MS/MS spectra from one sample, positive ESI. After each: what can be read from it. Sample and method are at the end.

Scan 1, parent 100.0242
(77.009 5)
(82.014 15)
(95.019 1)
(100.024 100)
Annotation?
Reads as magnesium adduct ion (MgC2H6NO2+). Confidence 0.55. RT = 0.9 min

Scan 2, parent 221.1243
(81.034 4) C5H5O+
(84.044 4) C4H6NO+
(85.028 3) C4H5O2+
(88.953 8)
(108.044 4) C6H6NO+
(126.055 4) C6H8NO2+
(136.996 12)
(155.008 5)
(164.991 15)
(179.103 17) C6H15N2O4+
(192.986 37)
(202.970 10)
(204.098 66) C7H14N3O4+
(221.125 100) precursor
What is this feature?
Tentatively 1D-3-amino-1-guanidino-1,3-dideoxy-scyllo-inositol, N=C(N)NC1C(O)C(N)C(O)C(O)C1O or a related isomer (C7H16N4O4, [M+H]+). Confidence 0.50. RT = 0.9 min.
Possible structures for C7H16N4O4 [M+H]+ (probability): 1D-3-amino-1-guanidino-1,3-dideoxy-scyllo-inositol, N=C(N)NC1C(O)C(N)C(O)C(O)C1O, p=40% | N=C(N)NC1C(N)C(O)C(O)C(O)C1O (in silico), p=4% | something else, p=56%

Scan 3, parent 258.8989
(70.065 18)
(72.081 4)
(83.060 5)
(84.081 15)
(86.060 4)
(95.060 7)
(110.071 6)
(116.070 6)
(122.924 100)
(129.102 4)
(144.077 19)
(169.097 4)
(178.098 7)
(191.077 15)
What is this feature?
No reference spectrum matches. No confident formula. RT = 0.9 min

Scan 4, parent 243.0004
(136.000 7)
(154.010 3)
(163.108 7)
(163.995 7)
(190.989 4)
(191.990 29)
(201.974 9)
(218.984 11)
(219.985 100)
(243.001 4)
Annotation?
Reads as inorganic or metal-containing ion. Confidence 0.80. RT = 0.8 min

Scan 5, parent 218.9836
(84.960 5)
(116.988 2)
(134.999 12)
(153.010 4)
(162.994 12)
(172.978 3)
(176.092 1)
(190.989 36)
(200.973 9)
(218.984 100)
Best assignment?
Reads as calcium adduct ion (CaC8H5NO4+). This scan alone may not settle the call. Confidence 0.85. RT = 0.8 min

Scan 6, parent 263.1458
(84.081 4) C5H10N+
(98.060 5) C5H8NO+
(108.044 4)
(109.028 3)
(126.055 5)
(144.066 6)
(179.103 6) C6H15N2O4+
(186.087 11) C7H12N3O3+
(203.114 5) C7H15N4O3+
(204.098 44) C7H14N3O4+
(221.125 36) C7H17N4O4+
(229.093 2)
(246.120 47) C8H16N5O4+
(263.146 100) precursor
Which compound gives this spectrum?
[M+H]+ of C8H18N6O4; best candidate, uncertain: Streptidine, NC(N)=NC1C(O)C(O)C(O)C(N=C(N)N)C1O. Class: Organooxygen compounds. Confidence 0.53. RT = 0.9 min.
Possible structures for C8H18N6O4 [M+H]+ (probability): Streptidine, NC(N)=NC1C(O)C(O)C(O)C(N=C(N)N)C1O, p=53% | NN=CNC1C(O)C(O)C(O)C(N=C(N)N)C1O, p=5% | something else, p=42%

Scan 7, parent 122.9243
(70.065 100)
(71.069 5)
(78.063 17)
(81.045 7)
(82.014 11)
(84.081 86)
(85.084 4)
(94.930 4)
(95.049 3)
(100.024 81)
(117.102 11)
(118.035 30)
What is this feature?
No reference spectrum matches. No confident formula. RT = 0.9 min

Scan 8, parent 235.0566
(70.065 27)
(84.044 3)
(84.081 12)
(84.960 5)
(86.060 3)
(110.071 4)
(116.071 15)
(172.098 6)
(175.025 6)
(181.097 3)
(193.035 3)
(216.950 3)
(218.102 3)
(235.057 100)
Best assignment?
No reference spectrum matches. Formula candidates: C8H15N2O2S2+ 0.53. If C8H15N2O2S2+: assigned ions: 193.035 C7H13O2S2+, 175.025 C7H11OS2+, 116.071 C5H10NO2+, 86.060 C4H8NO+, 84.081 C5H10N+, 84.044 C4H6NO+, 70.065 C4H8N+. RT = 0.9 min

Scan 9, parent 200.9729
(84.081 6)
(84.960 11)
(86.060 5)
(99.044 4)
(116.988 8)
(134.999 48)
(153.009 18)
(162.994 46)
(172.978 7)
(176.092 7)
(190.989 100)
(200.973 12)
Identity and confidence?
Reads as calcium adduct ion (CaC8H3NO3+). Confidence 0.88. RT = 0.8 min

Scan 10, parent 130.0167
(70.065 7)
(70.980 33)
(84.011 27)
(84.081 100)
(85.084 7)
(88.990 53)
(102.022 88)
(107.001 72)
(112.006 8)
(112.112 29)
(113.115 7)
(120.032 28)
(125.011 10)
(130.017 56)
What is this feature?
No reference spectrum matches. No confident formula. Mass differences fit CO to 102.022, CH2O2 to 84.011. RT = 0.8 min

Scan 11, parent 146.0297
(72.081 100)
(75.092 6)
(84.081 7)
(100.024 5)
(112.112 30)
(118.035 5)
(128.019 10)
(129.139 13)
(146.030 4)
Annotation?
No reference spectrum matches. No confident formula. RT = 0.8 min

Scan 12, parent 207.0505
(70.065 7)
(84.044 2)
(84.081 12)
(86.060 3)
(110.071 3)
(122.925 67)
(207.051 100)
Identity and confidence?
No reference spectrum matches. No confident formula. RT = 0.9 min

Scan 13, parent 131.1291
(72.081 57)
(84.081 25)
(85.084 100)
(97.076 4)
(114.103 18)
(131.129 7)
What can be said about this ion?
[M+H]+ of C5H14N4, probably Agmatine, N=C(N)NCCCCN. RT = 0.9 min

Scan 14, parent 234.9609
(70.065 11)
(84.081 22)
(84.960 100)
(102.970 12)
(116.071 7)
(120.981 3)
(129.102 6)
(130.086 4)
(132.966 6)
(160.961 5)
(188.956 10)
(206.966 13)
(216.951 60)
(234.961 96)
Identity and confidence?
Reads as inorganic or metal-containing ion. This scan alone may not settle the call. Confidence 0.78. RT = 0.9 min

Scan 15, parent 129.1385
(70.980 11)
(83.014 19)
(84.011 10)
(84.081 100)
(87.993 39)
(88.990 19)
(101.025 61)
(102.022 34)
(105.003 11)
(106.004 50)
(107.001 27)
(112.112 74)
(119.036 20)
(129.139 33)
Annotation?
The ion is C7H17N2+. Possibly formed in the source. Much of the strong signal is not assigned to this ion. RT = 0.8 min

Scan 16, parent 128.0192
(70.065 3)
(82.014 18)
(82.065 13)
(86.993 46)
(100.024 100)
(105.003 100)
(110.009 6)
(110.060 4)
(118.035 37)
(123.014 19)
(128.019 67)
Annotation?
Reads as magnesium adduct ion (MgC3H6NO3+). Confidence 0.67. RT = 0.9 min

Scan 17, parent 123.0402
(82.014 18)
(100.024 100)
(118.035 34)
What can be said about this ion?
Reads as magnesium adduct ion (MgC4H7N2O+). Confidence 0.89. RT = 0.8 min

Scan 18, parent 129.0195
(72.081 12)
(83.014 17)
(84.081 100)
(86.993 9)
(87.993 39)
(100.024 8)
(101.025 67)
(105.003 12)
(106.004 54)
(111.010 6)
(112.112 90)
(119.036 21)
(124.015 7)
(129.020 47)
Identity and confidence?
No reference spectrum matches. No confident formula. Mass differences fit CO to 101.025, CH2O2 to 83.014. RT = 0.8 min

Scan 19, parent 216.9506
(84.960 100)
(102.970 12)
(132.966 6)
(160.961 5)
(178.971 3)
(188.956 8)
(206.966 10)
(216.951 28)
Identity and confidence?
Reads as inorganic or metal-containing ion. Confidence 0.80. RT = 0.8 min

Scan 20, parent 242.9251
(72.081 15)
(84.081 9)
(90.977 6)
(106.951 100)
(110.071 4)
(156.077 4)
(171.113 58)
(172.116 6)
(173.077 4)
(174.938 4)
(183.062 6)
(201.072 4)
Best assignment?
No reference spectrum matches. No confident formula. RT = 0.9 min

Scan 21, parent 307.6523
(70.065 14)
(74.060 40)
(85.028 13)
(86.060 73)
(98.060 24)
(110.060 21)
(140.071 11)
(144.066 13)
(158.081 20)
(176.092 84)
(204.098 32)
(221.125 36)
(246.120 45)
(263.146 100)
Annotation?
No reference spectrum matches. No confident formula. By mass alone: 98.060 C5H8NO+, 86.060 C4H8NO+, 85.028 C4H5O2+, 74.060 C3H8NO+, 70.065 C4H8N+. RT = 0.9 min

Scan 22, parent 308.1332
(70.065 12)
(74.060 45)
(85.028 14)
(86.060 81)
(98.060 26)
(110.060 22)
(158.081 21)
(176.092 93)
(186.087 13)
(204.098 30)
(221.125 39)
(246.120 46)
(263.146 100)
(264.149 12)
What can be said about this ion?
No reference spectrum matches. No confident formula. Mass differences fit C5H8O4 to 176.092. By mass alone: 158.081 C7H12NO3+, 110.060 C6H8NO+, 98.060 C5H8NO+, 86.060 C4H8NO+, 85.028 C4H5O2+, 74.060 C3H8NO+, 70.065 C4H8N+. RT = 0.8 min

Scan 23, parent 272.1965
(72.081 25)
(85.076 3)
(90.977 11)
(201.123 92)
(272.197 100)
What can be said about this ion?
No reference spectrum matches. Formula candidates: C13H26N3O3+ 0.76. If right, neutral C13H25N3O3, [M+H]+. If C13H26N3O3+: main product ions: 201.123 C9H17N2O3+, 72.081 C4H10N+. RT = 0.9 min

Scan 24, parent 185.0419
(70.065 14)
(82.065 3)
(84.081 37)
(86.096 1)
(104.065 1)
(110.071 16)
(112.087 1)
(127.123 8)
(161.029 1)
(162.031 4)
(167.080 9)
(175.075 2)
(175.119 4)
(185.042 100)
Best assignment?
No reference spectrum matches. No confident formula. RT = 0.9 min

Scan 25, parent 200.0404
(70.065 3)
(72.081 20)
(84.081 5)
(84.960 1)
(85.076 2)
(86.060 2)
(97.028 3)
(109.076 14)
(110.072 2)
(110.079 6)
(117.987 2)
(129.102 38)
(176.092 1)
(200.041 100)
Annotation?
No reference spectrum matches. No confident formula. RT = 0.9 min

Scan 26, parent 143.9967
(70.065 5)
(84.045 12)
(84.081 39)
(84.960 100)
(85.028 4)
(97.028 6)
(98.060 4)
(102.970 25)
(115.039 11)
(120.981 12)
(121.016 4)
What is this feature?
Reads as inorganic or metal-containing ion. Confidence 0.80. RT = 0.9 min

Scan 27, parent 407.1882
(71.013 3) C3H3O2+
(108.044 3) C6H6NO+
(126.055 4) C6H8NO2+
(144.066 4) C6H10NO3+
(179.103 4) C6H15N2O4+
(186.087 10) C7H12N3O3+
(203.114 5) C7H15N4O3+
(204.098 28) C7H14N3O4+
(221.125 34) C7H17N4O4+
(246.120 43) C8H16N5O4+
(263.146 59) C8H19N6O4+
(365.167 9) C13H25N4O8+
(390.162 10) C14H24N5O8+
(407.189 100) precursor
What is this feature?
Tentative composition C14H27N6O8+. Confidence 0.50. RT = 0.8 min

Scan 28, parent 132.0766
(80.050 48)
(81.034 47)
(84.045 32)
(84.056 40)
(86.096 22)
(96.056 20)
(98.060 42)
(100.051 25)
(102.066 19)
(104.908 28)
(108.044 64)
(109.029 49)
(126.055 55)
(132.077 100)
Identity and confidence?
Tentative composition C4H10N3O2+. This spectrum alone may not be enough to confirm it. Much of the strong signal is not assigned to this ion. RT = 0.8 min

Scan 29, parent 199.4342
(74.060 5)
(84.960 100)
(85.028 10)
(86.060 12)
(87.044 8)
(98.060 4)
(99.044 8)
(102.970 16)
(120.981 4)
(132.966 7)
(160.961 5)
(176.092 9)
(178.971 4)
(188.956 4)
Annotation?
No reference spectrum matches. No confident formula. RT = 0.8 min

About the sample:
Sample origin: Penicillium
Acquired on: Q Exactive
Extract: methanol-water (1:1)
Method: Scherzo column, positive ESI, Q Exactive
Material: fungal Filtrate
Project: Tomato Endophyte Positive Mode
Keywords: Tomato, Endophyte
Accession: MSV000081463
